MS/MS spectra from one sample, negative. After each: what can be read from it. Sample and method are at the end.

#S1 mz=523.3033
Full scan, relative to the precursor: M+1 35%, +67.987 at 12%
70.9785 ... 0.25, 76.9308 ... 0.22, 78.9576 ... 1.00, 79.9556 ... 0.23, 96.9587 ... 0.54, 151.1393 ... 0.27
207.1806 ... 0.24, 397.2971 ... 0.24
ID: Best ion formula, uncertain: C25H48O9P-. A better scan would help confirm this. Much of the strong signal is not assigned to this ion. tR 490 s. Energy setting: 60.

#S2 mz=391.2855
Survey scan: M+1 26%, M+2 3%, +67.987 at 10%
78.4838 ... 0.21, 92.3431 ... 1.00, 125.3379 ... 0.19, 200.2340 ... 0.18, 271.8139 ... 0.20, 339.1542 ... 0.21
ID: Best ion formula, uncertain: C24H39O4-. Much of the strong signal is not assigned to this ion. tR 472 s. Energy setting: 60.

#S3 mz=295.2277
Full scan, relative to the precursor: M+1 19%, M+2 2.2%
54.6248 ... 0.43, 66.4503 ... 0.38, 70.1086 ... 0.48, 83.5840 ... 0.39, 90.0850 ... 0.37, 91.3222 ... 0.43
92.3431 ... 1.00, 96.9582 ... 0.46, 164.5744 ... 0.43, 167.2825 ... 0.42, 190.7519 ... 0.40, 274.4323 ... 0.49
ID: Best ion formula, uncertain: C18H31O3-. A better scan would help confirm this. Much of the strong signal is not assigned to this ion. tR 481 s. Energy setting: 60.

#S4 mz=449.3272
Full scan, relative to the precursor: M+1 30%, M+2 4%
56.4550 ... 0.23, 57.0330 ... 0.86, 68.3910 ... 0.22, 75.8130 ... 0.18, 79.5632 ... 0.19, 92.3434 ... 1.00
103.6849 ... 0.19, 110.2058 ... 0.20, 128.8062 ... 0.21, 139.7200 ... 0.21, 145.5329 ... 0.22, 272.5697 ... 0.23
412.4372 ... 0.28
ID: Best ion formula, uncertain: C27H45O5-. A better scan would help confirm this. Much of the strong signal is not assigned to this ion. tR 479 s. Energy setting: 60.

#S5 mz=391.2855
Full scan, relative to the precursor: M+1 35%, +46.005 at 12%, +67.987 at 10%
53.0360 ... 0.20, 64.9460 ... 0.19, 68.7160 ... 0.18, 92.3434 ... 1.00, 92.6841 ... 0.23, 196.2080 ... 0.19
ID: Best ion formula, uncertain: C24H39O4-. Much of the strong signal is not assigned to this ion. tR 485 s. Energy setting: 60.

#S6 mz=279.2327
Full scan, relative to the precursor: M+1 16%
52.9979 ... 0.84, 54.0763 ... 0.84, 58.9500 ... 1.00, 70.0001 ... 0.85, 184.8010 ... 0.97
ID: Best ion formula, uncertain: C18H31O2-. Much of the strong signal is not assigned to this ion. tR 468 s. Energy setting: 60.

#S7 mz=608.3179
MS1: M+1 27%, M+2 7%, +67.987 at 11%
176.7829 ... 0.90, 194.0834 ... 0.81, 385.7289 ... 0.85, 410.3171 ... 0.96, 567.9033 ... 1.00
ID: Best ion formula, uncertain: C26H52NNaO11P-. This ion alone may not settle the call. Much of the strong signal is not assigned to this ion. tR 474 s. Energy setting: 60.

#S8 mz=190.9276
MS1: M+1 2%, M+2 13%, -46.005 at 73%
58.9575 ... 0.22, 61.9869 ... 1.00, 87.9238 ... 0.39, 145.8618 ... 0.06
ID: Reads as inorganic or metal-containing ion. tR 478 s. Energy setting: 60.

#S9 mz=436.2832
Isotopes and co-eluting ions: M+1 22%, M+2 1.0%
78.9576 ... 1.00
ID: Best ion formula, uncertain: C21H43NO6P-. Much of the strong signal is not assigned to this ion. tR 487 s. Energy setting: 60.

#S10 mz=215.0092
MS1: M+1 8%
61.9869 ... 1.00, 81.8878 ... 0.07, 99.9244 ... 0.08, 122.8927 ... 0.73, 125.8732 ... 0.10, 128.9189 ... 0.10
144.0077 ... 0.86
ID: Reads as inorganic or metal-containing ion. tR 479 s. Energy setting: 60.

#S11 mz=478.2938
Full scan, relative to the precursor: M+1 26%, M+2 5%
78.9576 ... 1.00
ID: Best ion formula, uncertain: C23H45NO7P-. tR 487 s. Energy setting: 60.

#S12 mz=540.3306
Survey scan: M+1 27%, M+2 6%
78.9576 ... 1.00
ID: Best ion formula, uncertain: C25H51NO9P-. tR 470 s. Energy setting: 60.

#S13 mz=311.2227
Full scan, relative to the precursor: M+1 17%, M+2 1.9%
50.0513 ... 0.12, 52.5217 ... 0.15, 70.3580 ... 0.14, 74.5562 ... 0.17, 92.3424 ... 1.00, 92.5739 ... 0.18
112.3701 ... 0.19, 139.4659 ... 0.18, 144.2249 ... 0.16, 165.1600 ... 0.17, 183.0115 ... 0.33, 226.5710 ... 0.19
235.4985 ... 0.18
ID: Best ion formula, uncertain: C18H31O4-. Much of the strong signal is not assigned to this ion. tR 474 s. Energy setting: 60.

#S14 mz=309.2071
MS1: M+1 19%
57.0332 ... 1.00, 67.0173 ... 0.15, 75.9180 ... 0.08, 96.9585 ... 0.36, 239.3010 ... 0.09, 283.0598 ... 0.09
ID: Best ion formula, uncertain: C18H29O4-. A better scan would help confirm this. tR 474 s. Energy setting: 60.

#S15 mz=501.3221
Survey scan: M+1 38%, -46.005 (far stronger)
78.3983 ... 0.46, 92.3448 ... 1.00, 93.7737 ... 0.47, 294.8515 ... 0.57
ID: Best ion formula, uncertain: C30H45O6-. This ion alone may not settle the call. Much of the strong signal is not assigned to this ion. tR 485 s. Energy setting: 60.

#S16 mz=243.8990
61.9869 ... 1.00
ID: Reads as inorganic or metal-containing ion. tR 474 s. Energy setting: 60.

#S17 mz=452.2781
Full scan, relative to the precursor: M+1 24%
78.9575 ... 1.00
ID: Best ion formula, uncertain: C21H43NO7P-. Much of the strong signal is not assigned to this ion. tR 470 s. Energy setting: 60.

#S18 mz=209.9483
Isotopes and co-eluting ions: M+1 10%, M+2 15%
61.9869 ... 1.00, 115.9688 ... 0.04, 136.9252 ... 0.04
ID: Reads as inorganic or metal-containing ion. tR 470 s. Energy setting: 60.

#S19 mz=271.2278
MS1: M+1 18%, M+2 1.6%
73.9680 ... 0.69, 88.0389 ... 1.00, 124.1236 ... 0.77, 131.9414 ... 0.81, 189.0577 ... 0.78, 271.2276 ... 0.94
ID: Best ion formula, uncertain: C16H31O3-. Much of the strong signal is not assigned to this ion. tR 472 s. Energy setting: 60.

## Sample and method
Species: Rattus norvegicus
MS platform: Thermo Q Exactive Orbitrap
Sample metadata: time: 2 weeks; dose: 0.07875 g/kg body weight; treatment: Rhododendron molle extract; health: CCl4-induced liver fibrosis; material: feces; concentration: 0.07875g/kg (body weight)
Study: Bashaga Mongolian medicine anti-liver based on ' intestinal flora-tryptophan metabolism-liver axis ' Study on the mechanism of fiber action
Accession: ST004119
